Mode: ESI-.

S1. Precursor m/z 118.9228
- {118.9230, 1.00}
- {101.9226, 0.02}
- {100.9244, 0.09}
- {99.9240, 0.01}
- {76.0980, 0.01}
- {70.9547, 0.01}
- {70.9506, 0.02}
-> Reads as inorganic or metal-containing ion. A better scan would help confirm this. RT 950 s. CE 21.5.

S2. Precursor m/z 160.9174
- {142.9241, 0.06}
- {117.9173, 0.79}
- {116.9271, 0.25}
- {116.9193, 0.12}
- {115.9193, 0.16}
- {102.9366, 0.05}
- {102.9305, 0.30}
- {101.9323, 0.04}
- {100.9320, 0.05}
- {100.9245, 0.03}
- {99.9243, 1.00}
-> Reads as inorganic or metal-containing ion. The spectrum may be mixed. RT 950 s. CE 21.5.

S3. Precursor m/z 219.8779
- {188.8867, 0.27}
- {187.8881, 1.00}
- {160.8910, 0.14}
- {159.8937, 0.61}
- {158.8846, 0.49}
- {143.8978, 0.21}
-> Reads as inorganic or metal-containing ion. RT 950 s. CE 21.5.

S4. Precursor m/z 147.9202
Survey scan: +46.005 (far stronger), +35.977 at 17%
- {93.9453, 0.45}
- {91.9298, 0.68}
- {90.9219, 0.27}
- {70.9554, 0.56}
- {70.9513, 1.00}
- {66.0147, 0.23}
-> Reads as inorganic or metal-containing ion. RT 950 s. CE 21.5.

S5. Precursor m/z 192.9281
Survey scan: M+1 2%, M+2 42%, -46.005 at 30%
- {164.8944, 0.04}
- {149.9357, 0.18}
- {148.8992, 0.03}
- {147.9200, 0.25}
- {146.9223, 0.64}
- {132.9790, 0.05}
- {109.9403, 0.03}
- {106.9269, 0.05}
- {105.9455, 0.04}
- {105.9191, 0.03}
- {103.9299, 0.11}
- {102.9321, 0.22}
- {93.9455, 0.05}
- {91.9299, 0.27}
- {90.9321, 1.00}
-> Reads as inorganic or metal-containing ion. RT 950 s. CE 21.5.

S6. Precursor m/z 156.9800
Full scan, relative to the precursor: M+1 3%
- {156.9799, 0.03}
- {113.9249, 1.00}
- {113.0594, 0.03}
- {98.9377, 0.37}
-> Reads as inorganic or metal-containing ion. RT 951 s. CE 21.5.

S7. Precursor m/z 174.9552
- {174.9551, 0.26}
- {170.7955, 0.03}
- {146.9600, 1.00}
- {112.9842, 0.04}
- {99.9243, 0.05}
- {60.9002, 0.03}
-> Ion formula probably C4ClN2O4-. RT 951 s. CE 21.5.
Structure candidates for C4HClN2O4 [M-H]-, most likely first: 1-chloro-1,3-diazinane-2,4,5,6-tetrone, O=C1NC(=O)N(Cl)C(=O)C1=O: 0.13; O=C1NC(=O)C(=O)N(Cl)C1=O (in silico): 0.09; other: 0.78
Peak formulas, by exact mass: 146.9600 C3ClN2O3- loss of CO; 174.9551 precursor

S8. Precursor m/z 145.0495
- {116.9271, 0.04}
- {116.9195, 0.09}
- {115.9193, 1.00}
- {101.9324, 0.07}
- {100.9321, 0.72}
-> Reads as inorganic or metal-containing ion. The spectrum may be mixed. RT 951 s. CE 21.5.

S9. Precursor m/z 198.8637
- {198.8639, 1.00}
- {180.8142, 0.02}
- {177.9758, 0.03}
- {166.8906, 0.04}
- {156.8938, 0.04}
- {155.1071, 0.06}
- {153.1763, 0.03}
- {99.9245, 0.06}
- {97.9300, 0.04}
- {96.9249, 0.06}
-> Reads as inorganic or metal-containing ion. RT 951 s. CE 21.5.

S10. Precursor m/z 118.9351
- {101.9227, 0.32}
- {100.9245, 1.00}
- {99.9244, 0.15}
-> Reads as inorganic or metal-containing ion. A better scan would help confirm this. The spectrum may be mixed. RT 952 s. CE 21.5.

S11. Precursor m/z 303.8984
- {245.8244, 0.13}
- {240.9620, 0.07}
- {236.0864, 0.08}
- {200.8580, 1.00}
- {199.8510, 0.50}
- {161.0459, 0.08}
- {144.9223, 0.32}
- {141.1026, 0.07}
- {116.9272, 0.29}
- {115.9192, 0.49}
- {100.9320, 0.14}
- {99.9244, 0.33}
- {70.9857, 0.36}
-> Reads as inorganic or metal-containing ion. RT 953 s. CE 21.5.

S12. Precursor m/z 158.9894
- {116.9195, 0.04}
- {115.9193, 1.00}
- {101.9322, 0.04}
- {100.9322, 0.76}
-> Reads as inorganic or metal-containing ion. The spectrum may be mixed. RT 953 s. CE 21.5.

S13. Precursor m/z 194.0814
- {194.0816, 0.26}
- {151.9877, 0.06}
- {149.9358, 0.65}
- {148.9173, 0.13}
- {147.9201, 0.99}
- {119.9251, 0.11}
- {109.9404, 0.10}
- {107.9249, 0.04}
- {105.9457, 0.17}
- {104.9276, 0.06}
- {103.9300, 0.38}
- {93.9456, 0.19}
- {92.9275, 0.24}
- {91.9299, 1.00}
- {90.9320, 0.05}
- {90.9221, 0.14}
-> Reads as inorganic or metal-containing ion. The spectrum may be mixed. RT 953 s. CE 21.5.

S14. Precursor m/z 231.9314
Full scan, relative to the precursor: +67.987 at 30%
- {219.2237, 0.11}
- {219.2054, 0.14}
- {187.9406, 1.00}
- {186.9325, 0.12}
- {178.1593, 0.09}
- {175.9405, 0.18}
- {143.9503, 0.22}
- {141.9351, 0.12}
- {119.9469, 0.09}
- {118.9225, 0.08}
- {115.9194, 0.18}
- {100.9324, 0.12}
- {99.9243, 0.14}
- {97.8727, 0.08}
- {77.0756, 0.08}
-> Reads as inorganic or metal-containing ion. RT 955 s. CE 21.5.

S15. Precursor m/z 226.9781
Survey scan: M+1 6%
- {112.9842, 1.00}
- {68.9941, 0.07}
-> Reads as inorganic or metal-containing ion. A better scan would help confirm this. RT 956 s. CE 21.5.

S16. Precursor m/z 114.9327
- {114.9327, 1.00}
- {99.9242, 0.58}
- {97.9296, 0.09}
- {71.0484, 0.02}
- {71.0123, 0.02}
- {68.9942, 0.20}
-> Reads as inorganic or metal-containing ion. A better scan would help confirm this. RT 956 s. CE 21.5.

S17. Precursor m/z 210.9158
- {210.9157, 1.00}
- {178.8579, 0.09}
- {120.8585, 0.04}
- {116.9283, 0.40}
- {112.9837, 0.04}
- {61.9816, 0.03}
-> Reads as inorganic or metal-containing ion. A better scan would help confirm this. RT 956 s. CE 21.5.

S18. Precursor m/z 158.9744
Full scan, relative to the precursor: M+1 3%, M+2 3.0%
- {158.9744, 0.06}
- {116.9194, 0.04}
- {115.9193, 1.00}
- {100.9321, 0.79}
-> Reads as inorganic or metal-containing ion. RT 957 s. CE 21.5.

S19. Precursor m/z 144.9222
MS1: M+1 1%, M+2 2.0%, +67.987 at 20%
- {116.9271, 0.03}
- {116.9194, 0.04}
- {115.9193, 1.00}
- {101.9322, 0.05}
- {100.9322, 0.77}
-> Reads as inorganic or metal-containing ion. RT 957 s. CE 21.5.

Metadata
Sample origin: Solanum lycopersicum
Instrument: Thermo Q Exactive Plus Orbitrap
Preparation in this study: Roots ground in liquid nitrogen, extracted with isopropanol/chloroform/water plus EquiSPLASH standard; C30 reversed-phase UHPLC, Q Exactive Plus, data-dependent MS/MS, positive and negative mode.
Sample: strain: Moneymaker; method: C30 reversed phase, negative mode; treatment: control (no waterlogging); extract: isopropanol/chloroform/methanol lipid extraction; material: roots
Title: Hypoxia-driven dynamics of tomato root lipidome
